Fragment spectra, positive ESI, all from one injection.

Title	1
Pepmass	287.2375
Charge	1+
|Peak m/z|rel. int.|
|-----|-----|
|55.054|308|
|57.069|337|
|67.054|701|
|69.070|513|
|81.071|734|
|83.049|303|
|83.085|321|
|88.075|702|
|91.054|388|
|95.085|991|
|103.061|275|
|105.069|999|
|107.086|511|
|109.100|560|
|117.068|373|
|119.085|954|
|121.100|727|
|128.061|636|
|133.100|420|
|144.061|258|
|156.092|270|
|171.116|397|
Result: C20H31O+; most likely C20H30O as [M+H]+. No structure assigned. RT 4.9 min.
Annotated peaks: 171.116: C13H15+ | 156.092: C12H12+• | 128.061: C10H8+• | 121.100: C9H13+ | 119.085: C9H11+ | 109.100: C8H13+ | 107.086: C8H11+ | 105.069: C8H9+ | 95.085: C7H11+ | 91.054: C7H7+ | 83.085: C6H11+ | 83.049: C5H7O+ | 81.071: C6H9+ | 69.070: C5H9+ | 67.054: C5H7+ | 57.069: C4H9+ | 55.054: C4H7+
Ranked candidates: drostanolone m, CC1CC2(C)C(CCC3C4CCC(=O)C4(C)CCC32)CC1O as [M+H-H2O]+ (3%) | CCc1c(C)ccc2c1CCC1C2(C)CCC(O)C1(C)C as [M+H]+ (3%) | Epimetendiol, CC12C=CC(O)CC1CCC1C2CCC2(C)C1CCC2(C)O as [M+H-H2O]+ (3%) | CC(C)c1ccc2c(c1)CCC1C(C)(C)CCCC1(O)C2 as [M+H]+ (3%) | none of these (88%)

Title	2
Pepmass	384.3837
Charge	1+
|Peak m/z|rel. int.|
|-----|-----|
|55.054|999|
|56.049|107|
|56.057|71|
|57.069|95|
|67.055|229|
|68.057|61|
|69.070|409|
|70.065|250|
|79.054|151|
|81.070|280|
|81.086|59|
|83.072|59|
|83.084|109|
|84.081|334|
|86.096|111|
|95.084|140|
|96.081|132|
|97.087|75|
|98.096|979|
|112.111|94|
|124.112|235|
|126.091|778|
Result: C24H50NO2+; most likely C24H49NO2 as [M+H]+. No structure assigned. RT 4.5 min.
Annotated peaks: 126.091: C7H12NO+ | 124.112: C8H14N+ | 112.111: C7H14N+ | 98.096: C6H12N+ | 96.081: C6H10N+ | 86.096: C5H12N+ | 84.081: C5H10N+ | 81.070: C6H9+ | 79.054: C6H7+ | 70.065: C4H8N+ | 69.070: C5H9+ | 67.055: C5H7+ | 57.069: C4H9+ | 56.049: C3H6N+ | 55.054: C4H7+

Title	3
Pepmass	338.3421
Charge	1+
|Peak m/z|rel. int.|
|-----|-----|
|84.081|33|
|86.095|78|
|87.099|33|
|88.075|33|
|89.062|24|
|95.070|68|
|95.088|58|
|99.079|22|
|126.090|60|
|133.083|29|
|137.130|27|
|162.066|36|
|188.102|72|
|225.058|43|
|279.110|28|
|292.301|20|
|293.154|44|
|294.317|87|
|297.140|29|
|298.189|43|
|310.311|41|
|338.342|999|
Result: The ion is C22H44NO+. This scan alone may not settle the call. RT 4.6 min.

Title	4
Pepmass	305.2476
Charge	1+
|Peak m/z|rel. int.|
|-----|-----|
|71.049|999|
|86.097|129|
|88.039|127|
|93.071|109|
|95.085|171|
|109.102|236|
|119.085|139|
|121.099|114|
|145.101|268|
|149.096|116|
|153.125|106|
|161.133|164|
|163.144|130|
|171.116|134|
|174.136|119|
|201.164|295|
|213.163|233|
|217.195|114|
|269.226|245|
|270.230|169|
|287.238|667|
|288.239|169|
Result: Mass differences fit H2O to 287.238, 2 H2O to 269.226. Low-mass fragments fit 161.133 C12H17+, 145.101 C11H13+, 119.085 C9H11+, 95.085 C7H11+, 93.071 C7H9+, 88.039 C3H6NO2+, 86.097 C5H12N+, 71.049 C4H7O+. RT 5.0 min.

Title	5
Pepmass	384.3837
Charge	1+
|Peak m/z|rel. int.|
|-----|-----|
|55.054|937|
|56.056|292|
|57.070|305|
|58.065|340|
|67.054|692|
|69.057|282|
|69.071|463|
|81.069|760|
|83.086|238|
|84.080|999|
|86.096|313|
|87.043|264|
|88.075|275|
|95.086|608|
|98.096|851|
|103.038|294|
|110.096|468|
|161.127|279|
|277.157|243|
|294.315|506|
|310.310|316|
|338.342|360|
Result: C24H50NO2+; most likely C24H49NO2 as [M+H]+. No structure assigned. RT 4.6 min.
Annotated peaks: 338.342: C22H44NO+ (C2H6O lost) | 310.310: C20H40NO+ (C4H10O lost) | 294.315: C20H40N+ (C4H10O2 lost) | 110.096: C7H12N+ | 98.096: C6H12N+ | 95.086: C7H11+ | 87.043: C4H7O2+ | 86.096: C5H12N+ | 84.080: C5H10N+ | 83.086: C6H11+ | 81.069: C6H9+ | 69.071: C5H9+ | 67.054: C5H7+ | 58.065: C3H8N+ | 57.070: C4H9+ | 55.054: C4H7+

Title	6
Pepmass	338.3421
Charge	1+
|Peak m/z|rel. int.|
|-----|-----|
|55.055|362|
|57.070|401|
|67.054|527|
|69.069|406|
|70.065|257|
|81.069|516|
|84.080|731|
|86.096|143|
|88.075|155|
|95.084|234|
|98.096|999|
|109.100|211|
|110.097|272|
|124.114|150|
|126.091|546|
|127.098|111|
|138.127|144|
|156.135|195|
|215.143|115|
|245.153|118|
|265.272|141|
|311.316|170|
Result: Tentative composition C22H44NO+. RT 4.5 min.
Annotated peaks: 126.091: C7H12NO+ | 110.097: C7H12N+ | 109.100: C8H13+ | 98.096: C6H12N+ | 88.075: C4H10NO+ | 86.096: C5H12N+ | 84.080: C5H10N+ | 70.065: C4H8N+ | 69.069: C5H9+ | 67.054: C5H7+ | 57.070: C4H9+ | 55.055: C4H7+

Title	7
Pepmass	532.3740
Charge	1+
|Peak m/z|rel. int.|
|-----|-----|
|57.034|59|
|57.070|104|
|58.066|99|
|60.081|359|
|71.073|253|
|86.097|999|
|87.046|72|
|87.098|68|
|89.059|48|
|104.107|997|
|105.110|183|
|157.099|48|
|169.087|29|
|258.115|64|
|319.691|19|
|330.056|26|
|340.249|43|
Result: Probably LPC O-18:0, C26H56NO6P, as [M+Na]+. RT 4.7 min.
Annotated peaks: 104.107: C5H14NO+ | 86.097: C5H12N+ | 60.081: C3H10N+ | 58.066: C3H8N+ | 57.070: C4H9+ | 57.034: C3H5O+

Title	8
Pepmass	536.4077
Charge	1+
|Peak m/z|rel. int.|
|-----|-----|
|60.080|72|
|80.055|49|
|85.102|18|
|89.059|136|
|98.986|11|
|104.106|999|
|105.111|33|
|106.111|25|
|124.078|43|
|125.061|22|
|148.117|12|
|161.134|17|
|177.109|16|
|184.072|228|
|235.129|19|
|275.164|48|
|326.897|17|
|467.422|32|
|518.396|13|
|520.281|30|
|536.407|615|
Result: Probably LPC O-20:1, C28H58NO6P, as [M+H]+. RT 4.9 min.
Annotated peaks: 536.407: C28H59NO6P+ precursor | 275.164: C17H23O3+ | 104.106: C5H14NO+ | 60.080: C3H10N+

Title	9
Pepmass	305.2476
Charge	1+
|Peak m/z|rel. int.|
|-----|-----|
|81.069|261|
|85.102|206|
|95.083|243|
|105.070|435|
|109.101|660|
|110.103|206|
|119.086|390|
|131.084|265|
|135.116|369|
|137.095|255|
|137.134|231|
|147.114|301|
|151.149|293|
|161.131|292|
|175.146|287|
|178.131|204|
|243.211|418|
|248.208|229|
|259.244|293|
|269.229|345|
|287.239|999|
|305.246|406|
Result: The ion is C20H33O2+. RT 4.7 min.

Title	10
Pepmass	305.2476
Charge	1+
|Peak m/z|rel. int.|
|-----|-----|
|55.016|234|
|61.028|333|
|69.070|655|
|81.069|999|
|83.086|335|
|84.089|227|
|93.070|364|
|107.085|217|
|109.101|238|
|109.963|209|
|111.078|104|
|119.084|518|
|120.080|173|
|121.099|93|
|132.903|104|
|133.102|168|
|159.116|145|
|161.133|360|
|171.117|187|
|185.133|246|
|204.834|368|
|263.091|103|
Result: Low-mass fragments fit 161.133 C12H17+, 159.116 C12H15+, 133.102 C10H13+, 109.101 C8H13+, 107.085 C8H11+, 93.070 C7H9+, 83.086 C6H11+, 81.069 C6H9+, 69.070 C5H9+, 61.028 C2H5O2+. RT 4.9 min.

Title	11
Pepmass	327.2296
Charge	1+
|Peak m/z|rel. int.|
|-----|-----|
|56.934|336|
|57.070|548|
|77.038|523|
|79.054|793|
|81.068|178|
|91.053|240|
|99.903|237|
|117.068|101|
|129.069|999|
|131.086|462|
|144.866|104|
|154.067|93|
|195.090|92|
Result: C20H32NaO2+; most likely C20H32O2 as [M+Na]+. No structure assigned. RT 4.9 min.
Annotated peaks: 131.086: C10H11+ | 79.054: C6H7+ | 77.038: C6H5+ | 57.070: C4H9+
Ranked candidates for C20H32O2 [M+Na]+: Methandriol, CC12CCC(O)CC1=CCC1C2CCC2(C)C1CCC2(C)O (32%) | none of these (68%)

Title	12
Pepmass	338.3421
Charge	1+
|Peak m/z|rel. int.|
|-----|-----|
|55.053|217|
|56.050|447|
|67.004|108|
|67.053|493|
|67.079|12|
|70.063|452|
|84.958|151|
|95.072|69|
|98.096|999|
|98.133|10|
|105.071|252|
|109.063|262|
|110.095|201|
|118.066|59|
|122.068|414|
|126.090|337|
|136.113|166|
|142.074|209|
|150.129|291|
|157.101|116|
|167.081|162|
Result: The ion is C22H44NO+. This scan alone may not settle the call. RT 4.6 min.

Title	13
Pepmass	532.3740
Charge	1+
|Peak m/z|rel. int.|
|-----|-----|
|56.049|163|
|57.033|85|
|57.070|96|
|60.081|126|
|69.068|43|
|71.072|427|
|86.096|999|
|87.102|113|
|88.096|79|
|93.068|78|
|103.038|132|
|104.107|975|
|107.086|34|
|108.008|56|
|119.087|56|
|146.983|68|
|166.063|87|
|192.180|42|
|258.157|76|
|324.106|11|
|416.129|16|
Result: Probably LPC O-18:0, C26H56NO6P, as [M+Na]+. RT 4.8 min.
Annotated peaks: 104.107: C5H14NO+ | 86.096: C5H12N+ | 60.081: C3H10N+ | 57.070: C4H9+ | 57.033: C3H5O+ | 56.049: C3H6N+

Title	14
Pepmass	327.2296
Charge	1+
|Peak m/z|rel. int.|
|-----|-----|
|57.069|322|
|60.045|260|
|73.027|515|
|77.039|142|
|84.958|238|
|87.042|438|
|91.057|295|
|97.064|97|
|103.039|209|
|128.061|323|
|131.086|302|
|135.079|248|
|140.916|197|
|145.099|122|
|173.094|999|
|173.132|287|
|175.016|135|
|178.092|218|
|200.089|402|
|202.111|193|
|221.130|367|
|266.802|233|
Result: Tentative composition C20H32NaO2+. This scan alone may not settle the call. RT 4.9 min.

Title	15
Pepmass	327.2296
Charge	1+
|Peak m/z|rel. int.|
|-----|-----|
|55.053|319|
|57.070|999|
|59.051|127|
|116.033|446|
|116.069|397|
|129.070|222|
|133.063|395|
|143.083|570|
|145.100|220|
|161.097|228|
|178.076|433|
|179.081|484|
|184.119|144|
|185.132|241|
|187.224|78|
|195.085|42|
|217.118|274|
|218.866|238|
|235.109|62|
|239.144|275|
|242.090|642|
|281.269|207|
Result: Tentative composition C20H32NaO2+. This scan alone may not settle the call. RT 4.7 min.

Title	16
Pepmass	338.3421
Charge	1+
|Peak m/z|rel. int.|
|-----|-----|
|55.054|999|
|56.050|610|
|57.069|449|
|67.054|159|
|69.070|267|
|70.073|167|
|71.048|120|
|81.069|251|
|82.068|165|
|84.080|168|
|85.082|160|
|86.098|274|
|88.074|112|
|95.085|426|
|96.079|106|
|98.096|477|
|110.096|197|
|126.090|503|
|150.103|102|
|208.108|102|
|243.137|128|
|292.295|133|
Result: Tentative composition C22H44NO+. RT 4.5 min.
Annotated peaks: 110.096: C7H12N+ | 98.096: C6H12N+ | 95.085: C7H11+ | 84.080: C5H10N+ | 81.069: C6H9+ | 71.048: C4H7O+ | 69.070: C5H9+ | 67.054: C5H7+ | 57.069: C4H9+ | 56.050: C3H6N+ | 55.054: C4H7+

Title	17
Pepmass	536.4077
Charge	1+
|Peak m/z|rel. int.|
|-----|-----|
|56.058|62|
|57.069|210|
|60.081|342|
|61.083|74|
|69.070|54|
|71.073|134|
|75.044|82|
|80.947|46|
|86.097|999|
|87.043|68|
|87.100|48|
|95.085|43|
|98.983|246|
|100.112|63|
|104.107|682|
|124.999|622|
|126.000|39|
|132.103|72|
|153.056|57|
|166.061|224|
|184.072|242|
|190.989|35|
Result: C28H59NO6P+; most likely C28H58NO6P as [M+H]+. No structure assigned. RT 4.9 min.
Annotated peaks: 166.061: C9H10O3+• | 132.103: C6H14NO2+ | 124.999: C2H6O4P+ | 104.107: C5H14NO+ | 100.112: C6H14N+ | 98.983: H4O4P+ | 95.085: C7H11+ | 86.097: C5H12N+ | 75.044: C3H7O2+ | 69.070: C5H9+ | 60.081: C3H10N+ | 57.069: C4H9+
Ranked candidates for C28H58NO6P [M+H]+: CCCCCCCCCCCCCCCCCCOCC(CP(=O)([O-])OCC[N+](C)(C)C)OC(C)=O (6%) | CCCCCCCCCCCCC=CCCCCCOCC(COP(=O)([O-])OCC[N+](C)(C)C)OC (5%) | none of these (89%)

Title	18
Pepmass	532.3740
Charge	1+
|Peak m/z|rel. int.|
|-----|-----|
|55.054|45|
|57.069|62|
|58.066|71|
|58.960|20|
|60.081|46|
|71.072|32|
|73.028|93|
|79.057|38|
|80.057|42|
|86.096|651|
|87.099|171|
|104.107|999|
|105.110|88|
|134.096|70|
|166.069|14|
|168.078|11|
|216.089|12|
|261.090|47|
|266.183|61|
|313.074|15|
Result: Probably LPC O-18:0, C26H56NO6P, as [M+Na]+. RT 4.7 min.
Annotated peaks: 134.096: C9H12N+ | 104.107: C5H14NO+ | 86.096: C5H12N+ | 73.028: C3H5O2+ | 60.081: C3H10N+ | 58.066: C3H8N+ | 57.069: C4H9+ | 55.054: C4H7+

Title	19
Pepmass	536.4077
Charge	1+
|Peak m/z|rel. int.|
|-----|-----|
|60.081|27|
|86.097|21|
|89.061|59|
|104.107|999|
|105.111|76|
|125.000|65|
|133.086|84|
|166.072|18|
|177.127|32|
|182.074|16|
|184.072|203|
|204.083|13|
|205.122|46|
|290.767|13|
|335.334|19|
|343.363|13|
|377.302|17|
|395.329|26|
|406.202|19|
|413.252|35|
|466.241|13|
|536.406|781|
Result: Probably LPC O-20:1, C28H58NO6P, as [M+H]+. RT 5.0 min.
Annotated peaks: 536.406: C28H59NO6P+ precursor | 205.122: C13H17O2+ | 125.000: C2H6O4P+ | 104.107: C5H14NO+

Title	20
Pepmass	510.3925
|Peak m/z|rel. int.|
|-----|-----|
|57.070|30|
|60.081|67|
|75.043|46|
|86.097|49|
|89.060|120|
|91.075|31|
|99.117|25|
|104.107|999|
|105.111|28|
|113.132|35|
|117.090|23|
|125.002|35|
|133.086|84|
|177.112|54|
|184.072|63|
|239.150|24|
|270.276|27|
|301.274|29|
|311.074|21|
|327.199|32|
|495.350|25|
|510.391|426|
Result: C26H57NO6P+; most likely C26H56NO6P as [M+H]+. No structure assigned. Likely class: Glycerophospholipids. RT 4.9 min.
Annotated peaks: 510.391: C26H57NO6P+ precursor | 104.107: C5H14NO+ | 86.097: C5H12N+ | 60.081: C3H10N+

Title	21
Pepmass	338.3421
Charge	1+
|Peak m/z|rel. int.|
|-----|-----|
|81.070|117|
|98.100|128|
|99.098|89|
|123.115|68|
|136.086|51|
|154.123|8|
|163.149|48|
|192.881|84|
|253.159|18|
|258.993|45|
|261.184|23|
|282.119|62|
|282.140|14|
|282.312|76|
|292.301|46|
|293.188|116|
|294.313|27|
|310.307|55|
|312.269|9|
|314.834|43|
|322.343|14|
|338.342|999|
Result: The ion is C22H44NO+. This scan alone may not settle the call. RT 4.6 min.

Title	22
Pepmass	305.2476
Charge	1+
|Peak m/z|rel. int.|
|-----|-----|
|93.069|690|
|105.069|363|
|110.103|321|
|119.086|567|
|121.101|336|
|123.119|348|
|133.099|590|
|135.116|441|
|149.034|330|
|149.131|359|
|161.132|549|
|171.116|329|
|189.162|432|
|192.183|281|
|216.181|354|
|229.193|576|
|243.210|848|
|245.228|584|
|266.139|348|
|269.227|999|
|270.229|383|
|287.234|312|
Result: The ion is C20H33O2+. RT 4.9 min.

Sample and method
Sample origin: Tunicata
Acquired on: 6545 Q-TOF LC/MS
Preparation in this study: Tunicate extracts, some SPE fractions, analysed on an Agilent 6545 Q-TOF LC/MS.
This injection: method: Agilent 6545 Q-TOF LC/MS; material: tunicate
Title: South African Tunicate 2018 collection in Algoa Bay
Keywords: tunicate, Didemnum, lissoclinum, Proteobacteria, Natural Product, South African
